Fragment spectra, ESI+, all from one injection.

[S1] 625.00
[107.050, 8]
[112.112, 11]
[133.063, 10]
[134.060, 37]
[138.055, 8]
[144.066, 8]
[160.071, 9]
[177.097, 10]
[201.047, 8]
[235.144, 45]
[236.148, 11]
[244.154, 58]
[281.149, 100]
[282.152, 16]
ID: Likely inorganic or metal-containing ion. A better scan would help confirm this. RT 0.6 min.

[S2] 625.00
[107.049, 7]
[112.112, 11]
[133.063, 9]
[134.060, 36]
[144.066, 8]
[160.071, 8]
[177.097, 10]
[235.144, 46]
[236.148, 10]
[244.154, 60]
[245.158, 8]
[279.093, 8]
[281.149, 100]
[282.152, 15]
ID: Likely inorganic or metal-containing ion. A better scan would help confirm this. RT 0.7 min.

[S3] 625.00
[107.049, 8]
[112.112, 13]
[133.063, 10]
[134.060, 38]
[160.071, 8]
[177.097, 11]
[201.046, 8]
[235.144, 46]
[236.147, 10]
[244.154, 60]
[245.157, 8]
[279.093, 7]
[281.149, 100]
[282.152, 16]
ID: Likely inorganic or metal-containing ion. A better scan would help confirm this. RT 0.7 min.

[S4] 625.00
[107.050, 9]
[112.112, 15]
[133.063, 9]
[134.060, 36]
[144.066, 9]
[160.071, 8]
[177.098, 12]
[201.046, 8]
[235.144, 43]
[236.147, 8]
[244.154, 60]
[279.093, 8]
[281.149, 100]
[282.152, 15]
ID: Likely inorganic or metal-containing ion. A better scan would help confirm this. RT 0.7 min.

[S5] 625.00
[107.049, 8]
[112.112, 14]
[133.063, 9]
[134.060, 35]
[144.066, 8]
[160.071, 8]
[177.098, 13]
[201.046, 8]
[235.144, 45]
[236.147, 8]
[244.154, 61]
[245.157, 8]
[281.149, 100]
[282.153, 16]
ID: Likely inorganic or metal-containing ion. A better scan would help confirm this. RT 0.7 min.

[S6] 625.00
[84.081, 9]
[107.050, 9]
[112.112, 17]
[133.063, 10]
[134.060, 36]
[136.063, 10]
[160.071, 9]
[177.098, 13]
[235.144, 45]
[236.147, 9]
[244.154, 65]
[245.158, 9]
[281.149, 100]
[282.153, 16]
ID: Likely inorganic or metal-containing ion. A better scan would help confirm this. RT 0.7 min.

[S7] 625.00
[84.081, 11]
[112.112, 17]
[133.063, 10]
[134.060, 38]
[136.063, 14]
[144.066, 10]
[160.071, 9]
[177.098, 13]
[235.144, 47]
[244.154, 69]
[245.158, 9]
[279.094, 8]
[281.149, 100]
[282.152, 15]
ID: Likely inorganic or metal-containing ion. A better scan would help confirm this. RT 0.7 min.

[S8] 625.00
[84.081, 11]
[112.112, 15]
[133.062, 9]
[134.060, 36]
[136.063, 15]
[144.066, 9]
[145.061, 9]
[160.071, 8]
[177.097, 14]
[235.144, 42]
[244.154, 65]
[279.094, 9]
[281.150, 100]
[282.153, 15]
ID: Likely inorganic or metal-containing ion. A better scan would help confirm this. RT 0.7 min.

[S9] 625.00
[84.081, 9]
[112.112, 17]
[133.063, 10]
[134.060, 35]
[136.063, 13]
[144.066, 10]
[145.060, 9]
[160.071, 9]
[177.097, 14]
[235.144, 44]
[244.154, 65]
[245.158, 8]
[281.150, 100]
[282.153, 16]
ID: Likely inorganic or metal-containing ion. A better scan would help confirm this. RT 0.7 min.

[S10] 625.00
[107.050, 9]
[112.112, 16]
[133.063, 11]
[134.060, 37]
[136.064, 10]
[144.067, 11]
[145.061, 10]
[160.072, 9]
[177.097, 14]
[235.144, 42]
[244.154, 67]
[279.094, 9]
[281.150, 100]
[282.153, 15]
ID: Likely inorganic or metal-containing ion. A better scan would help confirm this. RT 0.7 min.

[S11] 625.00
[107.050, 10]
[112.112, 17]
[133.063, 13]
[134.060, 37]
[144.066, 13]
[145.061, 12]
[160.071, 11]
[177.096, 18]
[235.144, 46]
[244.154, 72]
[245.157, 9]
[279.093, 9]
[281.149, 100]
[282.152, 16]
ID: Likely inorganic or metal-containing ion. A better scan would help confirm this. RT 0.7 min.

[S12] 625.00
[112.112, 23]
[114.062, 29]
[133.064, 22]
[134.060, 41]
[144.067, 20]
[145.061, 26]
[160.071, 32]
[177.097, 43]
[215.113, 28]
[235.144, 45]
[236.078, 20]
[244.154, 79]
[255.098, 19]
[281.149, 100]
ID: Likely inorganic or metal-containing ion. A better scan would help confirm this. RT 0.7 min.

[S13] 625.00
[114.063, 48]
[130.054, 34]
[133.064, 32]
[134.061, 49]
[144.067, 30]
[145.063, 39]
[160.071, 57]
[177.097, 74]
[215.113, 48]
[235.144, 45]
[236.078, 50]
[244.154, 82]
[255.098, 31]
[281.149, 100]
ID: Likely inorganic or metal-containing ion. A better scan would help confirm this. RT 0.7 min.

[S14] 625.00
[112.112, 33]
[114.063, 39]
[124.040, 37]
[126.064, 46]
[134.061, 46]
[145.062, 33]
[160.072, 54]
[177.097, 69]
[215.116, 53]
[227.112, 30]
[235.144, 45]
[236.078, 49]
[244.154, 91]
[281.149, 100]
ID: Likely inorganic or metal-containing ion. A better scan would help confirm this. RT 0.7 min.

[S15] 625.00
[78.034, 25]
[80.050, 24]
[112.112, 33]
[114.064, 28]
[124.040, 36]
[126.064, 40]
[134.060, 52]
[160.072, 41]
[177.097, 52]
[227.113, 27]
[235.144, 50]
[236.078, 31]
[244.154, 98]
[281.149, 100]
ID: Likely inorganic or metal-containing ion. A better scan would help confirm this. RT 0.7 min.

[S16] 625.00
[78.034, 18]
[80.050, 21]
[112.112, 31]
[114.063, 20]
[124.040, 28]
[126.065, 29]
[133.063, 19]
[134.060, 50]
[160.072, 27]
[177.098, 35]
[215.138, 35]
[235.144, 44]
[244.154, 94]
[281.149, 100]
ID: Likely inorganic or metal-containing ion. A better scan would help confirm this. RT 0.7 min.

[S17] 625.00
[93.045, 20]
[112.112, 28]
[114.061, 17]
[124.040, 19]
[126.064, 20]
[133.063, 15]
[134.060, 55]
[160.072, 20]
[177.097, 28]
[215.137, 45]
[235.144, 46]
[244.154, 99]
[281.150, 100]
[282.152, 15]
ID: Likely inorganic or metal-containing ion. A better scan would help confirm this. RT 0.7 min.

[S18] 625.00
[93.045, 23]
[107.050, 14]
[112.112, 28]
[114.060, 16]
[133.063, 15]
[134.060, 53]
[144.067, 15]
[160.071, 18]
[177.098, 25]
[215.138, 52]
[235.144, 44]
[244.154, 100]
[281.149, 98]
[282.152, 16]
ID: Likely inorganic or metal-containing ion. A better scan would help confirm this. RT 0.7 min.

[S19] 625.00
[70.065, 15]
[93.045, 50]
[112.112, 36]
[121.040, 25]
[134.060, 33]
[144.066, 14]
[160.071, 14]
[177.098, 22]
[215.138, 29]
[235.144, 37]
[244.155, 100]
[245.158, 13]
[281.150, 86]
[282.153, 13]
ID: Likely inorganic or metal-containing ion. A better scan would help confirm this. RT 0.7 min.

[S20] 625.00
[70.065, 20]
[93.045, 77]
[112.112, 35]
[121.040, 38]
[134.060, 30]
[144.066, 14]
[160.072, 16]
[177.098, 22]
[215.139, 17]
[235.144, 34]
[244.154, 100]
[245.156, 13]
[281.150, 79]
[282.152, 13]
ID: Likely inorganic or metal-containing ion. A better scan would help confirm this. RT 0.7 min.

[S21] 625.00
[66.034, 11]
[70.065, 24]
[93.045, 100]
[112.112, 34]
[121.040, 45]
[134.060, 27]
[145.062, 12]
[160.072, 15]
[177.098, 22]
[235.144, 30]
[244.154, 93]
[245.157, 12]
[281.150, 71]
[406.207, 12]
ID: Likely inorganic or metal-containing ion. A better scan would help confirm this. RT 0.7 min.

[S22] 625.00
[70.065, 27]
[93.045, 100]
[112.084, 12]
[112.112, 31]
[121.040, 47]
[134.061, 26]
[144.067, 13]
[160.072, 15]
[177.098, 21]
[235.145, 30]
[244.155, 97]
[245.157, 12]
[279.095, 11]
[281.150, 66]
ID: Likely inorganic or metal-containing ion. A better scan would help confirm this. RT 0.7 min.

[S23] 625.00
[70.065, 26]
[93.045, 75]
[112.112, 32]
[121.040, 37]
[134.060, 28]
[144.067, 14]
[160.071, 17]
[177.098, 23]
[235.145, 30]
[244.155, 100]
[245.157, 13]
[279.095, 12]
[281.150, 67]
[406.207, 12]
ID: Likely inorganic or metal-containing ion. A better scan would help confirm this. RT 0.8 min.

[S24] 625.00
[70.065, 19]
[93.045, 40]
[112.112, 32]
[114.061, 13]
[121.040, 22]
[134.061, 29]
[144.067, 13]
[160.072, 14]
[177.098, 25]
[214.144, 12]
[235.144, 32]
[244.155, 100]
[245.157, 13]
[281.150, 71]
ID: Likely inorganic or metal-containing ion. A better scan would help confirm this. RT 0.8 min.

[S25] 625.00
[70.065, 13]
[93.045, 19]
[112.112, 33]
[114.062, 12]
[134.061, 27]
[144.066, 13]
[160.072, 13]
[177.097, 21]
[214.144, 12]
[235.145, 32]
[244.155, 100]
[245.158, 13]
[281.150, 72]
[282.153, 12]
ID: Likely inorganic or metal-containing ion. A better scan would help confirm this. RT 0.8 min.

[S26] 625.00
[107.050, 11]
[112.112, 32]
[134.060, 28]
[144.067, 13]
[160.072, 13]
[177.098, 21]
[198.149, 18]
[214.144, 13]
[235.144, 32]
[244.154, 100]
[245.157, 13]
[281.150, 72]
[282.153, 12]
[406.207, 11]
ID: Likely inorganic or metal-containing ion. A better scan would help confirm this. RT 0.8 min.

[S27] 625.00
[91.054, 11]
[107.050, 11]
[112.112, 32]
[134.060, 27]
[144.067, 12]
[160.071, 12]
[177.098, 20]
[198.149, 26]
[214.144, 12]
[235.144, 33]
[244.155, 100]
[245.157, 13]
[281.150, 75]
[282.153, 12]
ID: Likely inorganic or metal-containing ion. A better scan would help confirm this. RT 0.8 min.

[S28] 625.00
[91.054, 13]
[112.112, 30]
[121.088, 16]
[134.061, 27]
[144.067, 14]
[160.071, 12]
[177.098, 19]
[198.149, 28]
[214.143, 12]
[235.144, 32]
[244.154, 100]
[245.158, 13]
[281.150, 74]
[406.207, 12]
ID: Likely inorganic or metal-containing ion. A better scan would help confirm this. RT 0.8 min.

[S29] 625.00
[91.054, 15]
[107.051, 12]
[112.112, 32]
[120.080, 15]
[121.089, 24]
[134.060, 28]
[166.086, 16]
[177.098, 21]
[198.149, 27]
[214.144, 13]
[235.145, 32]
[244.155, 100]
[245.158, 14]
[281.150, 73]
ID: Likely inorganic or metal-containing ion. A better scan would help confirm this. RT 0.8 min.

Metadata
Source given for the study: cover crops
Preparation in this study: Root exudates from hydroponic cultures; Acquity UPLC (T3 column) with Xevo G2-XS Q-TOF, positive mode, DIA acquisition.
Setting: hydroponic
Material: root exudate
Method: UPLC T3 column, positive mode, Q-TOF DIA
Dataset: CoverCrop RootExudates LCMS/MS DIA
Keywords: cover crops, root exudates
MassIVE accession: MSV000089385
